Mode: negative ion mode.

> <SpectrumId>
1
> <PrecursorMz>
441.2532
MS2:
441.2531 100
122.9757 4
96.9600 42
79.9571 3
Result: Tentatively CCCCCCCCCCCCOCCOCCOCCOCCOS(=O)(=O)O or a related isomer (C20H42O8S, [M-H]-). Class: Organic sulfuric acids and derivatives. Collision energy 27.5.
Chance of each structure for C20H42O8S [M-H]-: CCCCCCCCCCCCOCCOCCOCCOCCOS(=O)(=O)O (0.59); none of these (0.41)
Annotated peaks: 441.2531 precursor; 122.9757 C2H3O4S-; 96.9600 HO4S-

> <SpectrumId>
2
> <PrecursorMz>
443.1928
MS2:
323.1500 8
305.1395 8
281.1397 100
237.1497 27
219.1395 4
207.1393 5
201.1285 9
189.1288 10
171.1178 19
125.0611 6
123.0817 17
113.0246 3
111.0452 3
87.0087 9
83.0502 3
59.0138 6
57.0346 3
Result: Likely CC(C=CC1(O)C2(C)COC1(C)CC(O)C2)=CC(=O)OC1OC(CO)C(O)C(O)C1O or a close isomer (C21H32O10, [M-H]-). Class: Prenol lipids. Collision energy 27.5.
Chance of each structure for C21H32O10 [M-H]-: CC(C=CC1(O)C2(C)COC1(C)CC(O)C2)=CC(=O)OC1OC(CO)C(O)C(O)C1O (0.33); dihydrophaseic acid 4-O-glucoside, CC(C=CC1(O)C2(C)COC1(C)CC(OC1OC(CO)C(O)C(O)C1O)C2)=CC(=O)O (0.04); none of these (0.63)
Annotated peaks: 323.1500 C17H23O6-; 305.1395 C17H21O5-; 281.1397 C15H21O5-; 237.1497 C14H21O3-; 207.1393 C13H19O2-; 201.1285 C14H17O-; 189.1288 C13H17O-; 171.1178 C13H15-; 125.0611 C7H9O2-; 123.0817 C8H11O-; 87.0087 C3H3O3-; 59.0138 C2H3O2-

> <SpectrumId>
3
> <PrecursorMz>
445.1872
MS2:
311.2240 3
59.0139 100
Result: Best ion formula, uncertain: C24H29O8-. Collision energy 27.5.
Annotated peaks: 59.0139 C2H3O2-

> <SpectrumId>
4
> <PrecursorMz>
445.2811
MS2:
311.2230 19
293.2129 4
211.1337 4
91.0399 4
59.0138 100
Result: Best ion formula, uncertain: C23H41O8-. Collision energy 27.5.
Annotated peaks: 311.2230 C18H31O4-; 91.0399 C3H7O3-; 59.0138 C2H3O2-

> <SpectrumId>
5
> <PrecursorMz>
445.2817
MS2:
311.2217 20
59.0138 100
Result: Best ion formula, uncertain: C23H41O8-. Collision energy 27.5.
Annotated peaks: 59.0138 C2H3O2-

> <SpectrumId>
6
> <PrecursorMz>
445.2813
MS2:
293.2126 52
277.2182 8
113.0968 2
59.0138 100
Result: Candidate ion formulas, none certain: C23H41O8- (91% of fragment height); C24H37N4O4- (91% of fragment height); C24H45O3S2- (91% of fragment height). Under C23H41O8-: main product ions: 293.2126 C18H29O3-, 277.2182 C18H29O2-, 59.0138 C2H3O2-. Collision energy 27.5.

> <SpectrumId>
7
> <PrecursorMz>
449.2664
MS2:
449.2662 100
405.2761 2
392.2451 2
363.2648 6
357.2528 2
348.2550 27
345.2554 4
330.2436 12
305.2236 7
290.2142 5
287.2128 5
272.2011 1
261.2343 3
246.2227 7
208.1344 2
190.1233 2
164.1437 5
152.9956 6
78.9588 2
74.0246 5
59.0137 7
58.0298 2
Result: Small ions: 74.0246 C2H4NO2-, 59.0137 C2H3O2-, 58.0298 C2H4NO-. Candidate ion formulas, none certain: C24H37N2O6- (78% of fragment height). Collision energy 27.5.

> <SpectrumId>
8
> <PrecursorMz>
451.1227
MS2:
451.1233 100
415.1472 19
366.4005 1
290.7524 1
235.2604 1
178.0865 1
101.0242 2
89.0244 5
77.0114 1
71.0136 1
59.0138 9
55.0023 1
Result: Mass differences fit HCl to 415.1472. Small ions: 101.0242 C4H5O3-, 89.0244 C3H5O3-, 71.0136 C3H3O2-, 59.0138 C2H3O2-. Collision energy 27.5.

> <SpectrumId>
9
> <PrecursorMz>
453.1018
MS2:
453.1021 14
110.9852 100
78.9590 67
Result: Best ion formula, uncertain: C13H26O15P-. Collision energy 27.5.
Annotated peaks: 453.1021 precursor; 110.9852 CH4O4P-; 78.9590 O3P-

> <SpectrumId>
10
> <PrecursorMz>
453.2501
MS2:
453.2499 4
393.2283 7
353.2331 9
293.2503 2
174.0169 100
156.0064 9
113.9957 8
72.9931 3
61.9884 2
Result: Candidate ion formulas, none certain: C24H37O8- (89% of fragment height). If right, neutral C24H38O8, [M-H]-. Under C24H37O8-: fragment formulas: 393.2283 C22H33O6-, 353.2331 C20H33O5-. Collision energy 27.5.

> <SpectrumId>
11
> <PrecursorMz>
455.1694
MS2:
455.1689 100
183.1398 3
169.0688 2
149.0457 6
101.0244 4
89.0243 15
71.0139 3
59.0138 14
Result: Small ions: 149.0457 C5H9O5-, 101.0244 C4H5O3-, 89.0243 C3H5O3-, 71.0139 C3H3O2-, 59.0138 C2H3O2-. Candidate ion formulas, none certain: C25H27O8- (91% of fragment height). Collision energy 27.5.

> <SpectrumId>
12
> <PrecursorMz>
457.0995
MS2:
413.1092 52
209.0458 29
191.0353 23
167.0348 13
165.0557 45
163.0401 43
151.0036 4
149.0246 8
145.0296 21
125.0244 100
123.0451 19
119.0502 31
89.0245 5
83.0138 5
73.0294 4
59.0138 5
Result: Best ion formula, uncertain: C19H21O13-. Collision energy 27.5.
Annotated peaks: 413.1092 C18H21O11- (CO2 lost); 209.0458 C10H9O5-; 191.0353 C10H7O4-; 167.0348 C8H7O4-; 165.0557 C9H9O3-; 163.0401 C9H7O3-; 149.0246 C8H5O3-; 145.0296 C9H5O2-; 125.0244 C6H5O3-; 123.0451 C7H7O2-; 119.0502 C8H7O-; 89.0245 C3H5O3-; 83.0138 C4H3O2-; 59.0138 C2H3O2-

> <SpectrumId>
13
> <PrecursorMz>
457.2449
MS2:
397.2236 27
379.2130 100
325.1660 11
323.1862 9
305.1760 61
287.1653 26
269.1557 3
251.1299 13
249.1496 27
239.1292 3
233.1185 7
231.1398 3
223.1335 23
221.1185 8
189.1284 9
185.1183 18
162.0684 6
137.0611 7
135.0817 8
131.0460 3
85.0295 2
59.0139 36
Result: Mass differences fit C2H4O2 to 397.2236. Small ions: 137.0611 C8H9O2-, 135.0817 C9H11O-, 59.0139 C2H3O2-. Candidate ion formulas, none certain: C24H33N4O5- (94% of fragment height). Collision energy 27.5.

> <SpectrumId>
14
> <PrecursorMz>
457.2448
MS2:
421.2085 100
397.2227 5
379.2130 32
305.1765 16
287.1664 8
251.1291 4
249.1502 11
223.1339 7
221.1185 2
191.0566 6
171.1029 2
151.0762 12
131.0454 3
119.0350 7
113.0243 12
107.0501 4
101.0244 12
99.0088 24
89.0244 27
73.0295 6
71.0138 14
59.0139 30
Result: Best ion formula, uncertain: C23H37O9-. Collision energy 27.5.
Annotated peaks: 397.2227 C21H33O7- (C2H4O2 lost); 379.2130 C21H31O6- (C2H6O3 lost); 305.1765 C18H25O4-; 251.1291 C14H19O4-; 249.1502 C15H21O3-; 223.1339 C13H19O3-; 191.0566 C7H11O6-; 151.0762 C9H11O2-; 119.0350 C4H7O4-; 113.0243 C5H5O3-; 107.0501 C7H7O-; 101.0244 C4H5O3-; 99.0088 C4H3O3-; 89.0244 C3H5O3-; 73.0295 C3H5O2-; 71.0138 C3H3O2-; 59.0139 C2H3O2-

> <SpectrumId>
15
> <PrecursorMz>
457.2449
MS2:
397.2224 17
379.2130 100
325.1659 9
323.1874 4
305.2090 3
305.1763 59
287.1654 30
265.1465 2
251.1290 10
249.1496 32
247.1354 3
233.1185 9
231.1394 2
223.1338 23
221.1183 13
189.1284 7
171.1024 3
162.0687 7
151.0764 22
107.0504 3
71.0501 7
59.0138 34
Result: Candidate ion formulas, none certain: C23H37O9- (89% of fragment height); C24H33N4O5- (93% of fragment height). If right, neutral C23H38O9, [M-H]-. Under C23H37O9-: main product ions: 397.2224 C21H33O7-, 379.2130 C21H31O6-, 325.1659 C17H25O6-, 305.1763 C18H25O4-, 251.1290 C14H19O4-, 249.1496 C15H21O3-, 233.1185 C14H17O3-, 223.1338 C13H19O3-, 221.1183 C13H17O3-, 189.1284 C13H17O-, 151.0764 C9H11O2-, 71.0501 C4H7O-, 59.0138 C2H3O2-. Collision energy 27.5.

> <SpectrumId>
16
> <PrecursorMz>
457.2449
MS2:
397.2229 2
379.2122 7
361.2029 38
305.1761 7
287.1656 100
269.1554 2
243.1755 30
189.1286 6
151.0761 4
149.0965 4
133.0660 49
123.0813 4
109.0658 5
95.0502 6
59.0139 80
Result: Best ion formula, uncertain: C23H37O9-. Collision energy 27.5.
Annotated peaks: 379.2122 C21H31O6- (C2H6O3 lost); 361.2029 C21H29O5- (C2H8O4 lost); 305.1761 C18H25O4-; 243.1755 C17H23O-; 189.1286 C13H17O-; 133.0660 C9H9O-; 123.0813 C8H11O-; 109.0658 C7H9O-; 95.0502 C6H7O-; 59.0139 C2H3O2-

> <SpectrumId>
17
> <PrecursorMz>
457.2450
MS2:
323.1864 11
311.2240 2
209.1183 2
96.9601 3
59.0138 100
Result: Best ion formula, uncertain: C23H37O9-. Collision energy 27.5.
Annotated peaks: 323.1864 C18H27O5-; 59.0138 C2H3O2-

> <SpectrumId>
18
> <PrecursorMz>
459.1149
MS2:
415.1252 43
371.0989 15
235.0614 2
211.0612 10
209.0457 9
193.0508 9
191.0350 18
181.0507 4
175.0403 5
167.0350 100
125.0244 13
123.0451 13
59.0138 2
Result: Ion C19H23O13-, likely [M-H]- of C19H24O13; structure open. Collision energy 27.5.
Annotated peaks: 415.1252 C18H23O11- (CO2 lost); 371.0989 C16H19O10- (C3H4O3 lost); 211.0612 C10H11O5-; 209.0457 C10H9O5-; 193.0508 C10H9O4-; 191.0350 C10H7O4-; 175.0403 C10H7O3-; 167.0350 C8H7O4-; 125.0244 C6H5O3-; 123.0451 C7H7O2-

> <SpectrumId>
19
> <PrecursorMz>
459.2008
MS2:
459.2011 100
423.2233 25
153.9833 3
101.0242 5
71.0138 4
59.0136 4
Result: Small ions: 101.0242 C4H5O3-, 71.0138 C3H3O2-, 59.0136 C2H3O2-. Collision energy 27.5.

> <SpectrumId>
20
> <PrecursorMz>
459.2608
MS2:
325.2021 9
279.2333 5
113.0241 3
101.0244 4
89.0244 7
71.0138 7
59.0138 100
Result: Candidate ion formulas, none certain: C23H39O9- (100% of fragment height); C24H35N4O5- (100% of fragment height). If right, neutral C23H40O9, [M-H]-. Under C23H39O9-: main product ions: 325.2021 C18H29O5-, 279.2333 C18H31O2-, 101.0244 C4H5O3-, 89.0244 C3H5O3-, 71.0138 C3H3O2-, 59.0138 C2H3O2-. Collision energy 27.5.

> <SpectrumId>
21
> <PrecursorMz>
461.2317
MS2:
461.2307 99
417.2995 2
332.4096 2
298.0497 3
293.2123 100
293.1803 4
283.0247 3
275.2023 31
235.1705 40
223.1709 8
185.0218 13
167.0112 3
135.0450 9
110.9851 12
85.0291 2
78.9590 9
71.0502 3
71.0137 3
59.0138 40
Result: Candidate ion formulas, none certain: C22H38O8P- (82% of fragment height). If right, neutral C22H39O8P, [M-H]-. Under C22H38O8P-: fragment formulas: 293.2123 C18H29O3-, 275.2023 C18H27O2-, 235.1705 C15H23O2-, 223.1709 C14H23O2-, 185.0218 C4H10O6P-, 135.0450 C8H7O2-, 110.9851 CH4O4P-, 78.9590 O3P-, 59.0138 C2H3O2-. Collision energy 27.5.

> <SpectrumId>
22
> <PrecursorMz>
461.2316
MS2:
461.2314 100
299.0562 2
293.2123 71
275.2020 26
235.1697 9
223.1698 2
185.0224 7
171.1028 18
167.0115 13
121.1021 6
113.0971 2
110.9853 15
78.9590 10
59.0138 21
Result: Ion C22H38O8P-, likely [M-H]- of C22H39O8P; structure open. Collision energy 27.5.
Chance of each structure for C22H39O8P [M-H]-: CCC=CCC1OC1CC=CCCCCCCCC(=O)OCC(O)COP(=O)(O)OC (in silico) (0.15); CCCCCC(=O)C=CC=CCCCCCCCC(=O)OCC(O)COP(=O)(O)OC (in silico) (0.07); none of these (0.78)
Annotated peaks: 461.2314 precursor; 293.2123 C18H29O3-; 275.2020 C18H27O2-; 185.0224 C4H10O6P-; 171.1028 C9H15O3-; 167.0115 C4H8O5P-; 121.1021 C9H13-; 110.9853 CH4O4P-; 78.9590 O3P-; 59.0138 C2H3O2-

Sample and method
Source given for the study: Astragalus membranaceus
Acquired on: Q Exactive
Study: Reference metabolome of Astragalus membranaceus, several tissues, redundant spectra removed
